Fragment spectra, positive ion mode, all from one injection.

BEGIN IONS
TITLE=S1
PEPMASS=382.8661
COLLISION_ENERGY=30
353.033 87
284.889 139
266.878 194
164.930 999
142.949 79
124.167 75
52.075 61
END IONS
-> Likely inorganic or metal-containing ion. (p = 0.80). Elutes at 118 s.

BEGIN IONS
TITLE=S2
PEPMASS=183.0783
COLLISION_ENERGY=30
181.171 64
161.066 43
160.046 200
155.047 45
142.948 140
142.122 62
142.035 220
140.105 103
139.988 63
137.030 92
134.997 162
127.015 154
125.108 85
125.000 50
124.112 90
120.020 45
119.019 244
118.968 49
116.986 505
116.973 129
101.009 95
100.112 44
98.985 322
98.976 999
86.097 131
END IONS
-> No annotation. The spectrum may be mixed. Elutes at 118 s.

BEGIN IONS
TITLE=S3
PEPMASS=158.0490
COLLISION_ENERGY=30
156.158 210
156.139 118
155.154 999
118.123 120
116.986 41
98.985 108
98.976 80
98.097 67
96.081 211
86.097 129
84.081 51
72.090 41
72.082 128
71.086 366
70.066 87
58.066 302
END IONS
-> Unknown. The spectrum may be mixed. Elutes at 118 s.

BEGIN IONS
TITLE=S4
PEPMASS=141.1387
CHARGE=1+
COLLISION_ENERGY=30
141.139 999 precursor
139.123 80
124.112 23 C8H14N+ loss of NH3
116.972 25
102.128 354 C6H16N+ loss of C2HN
102.092 22
86.097 28 C5H12N+ loss of C3H5N
84.081 149 C5H10N+ loss of C3H7N
72.082 190 C4H10N+ loss of C4H7N
70.066 37 C4H8N+ loss of C4H9N
60.082 46 C3H10N+ loss of C5H7N
58.066 521 C3H8N+ loss of C5H9N
57.071 33 C4H9+ loss of C4H8N2
56.050 86 C3H6N+ loss of C5H11N
END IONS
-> C8H17N2+; most likely C8H16N2 as [M+H]+. No structure assigned. (p = 0.72). Elutes at 119 s.

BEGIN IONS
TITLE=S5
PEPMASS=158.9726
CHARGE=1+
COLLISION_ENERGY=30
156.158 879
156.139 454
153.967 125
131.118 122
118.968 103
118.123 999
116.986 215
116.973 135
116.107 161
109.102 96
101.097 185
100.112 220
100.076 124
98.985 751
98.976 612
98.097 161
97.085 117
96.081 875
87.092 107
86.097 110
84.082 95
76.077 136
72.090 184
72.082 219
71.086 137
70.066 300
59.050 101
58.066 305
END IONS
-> Unknown. The spectrum may be mixed. Elutes at 119 s.

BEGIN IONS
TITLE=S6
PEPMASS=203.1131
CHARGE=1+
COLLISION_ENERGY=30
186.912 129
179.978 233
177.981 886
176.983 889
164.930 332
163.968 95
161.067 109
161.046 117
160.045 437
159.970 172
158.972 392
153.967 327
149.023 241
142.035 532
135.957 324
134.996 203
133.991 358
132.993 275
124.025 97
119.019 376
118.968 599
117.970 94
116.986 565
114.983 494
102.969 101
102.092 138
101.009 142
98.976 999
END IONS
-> Fragments with one fitting formula: 102.092 C5H12NO+. The spectrum may be mixed. Elutes at 120 s.

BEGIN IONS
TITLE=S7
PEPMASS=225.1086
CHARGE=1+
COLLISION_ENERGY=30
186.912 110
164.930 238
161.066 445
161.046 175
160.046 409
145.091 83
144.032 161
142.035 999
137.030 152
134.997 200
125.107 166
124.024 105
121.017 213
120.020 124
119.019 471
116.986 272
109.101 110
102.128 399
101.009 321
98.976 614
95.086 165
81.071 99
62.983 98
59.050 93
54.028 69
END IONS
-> Fragments with one fitting formula: 109.101 C8H13+, 95.086 C7H11+, 81.071 C6H9+, 59.050 C3H7O+. The spectrum may be mixed. Elutes at 120 s.

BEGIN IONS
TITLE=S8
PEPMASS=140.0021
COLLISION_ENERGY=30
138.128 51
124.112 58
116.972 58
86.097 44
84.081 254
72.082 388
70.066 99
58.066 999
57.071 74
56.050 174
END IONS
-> Not annotated. The spectrum may be mixed. Elutes at 120 s.

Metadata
Source: Homo sapiens
Mass spectrometer: Thermo Q Exactive Orbitrap
Sample metadata: material: cultured cells; strain: mobilized peripheral blood CD34+ cells; chromatography: Reversed phase; ACQUITY UPLC HSS T3 (150 x 2.1mm,1.8um); group: mPB-CD34+
Data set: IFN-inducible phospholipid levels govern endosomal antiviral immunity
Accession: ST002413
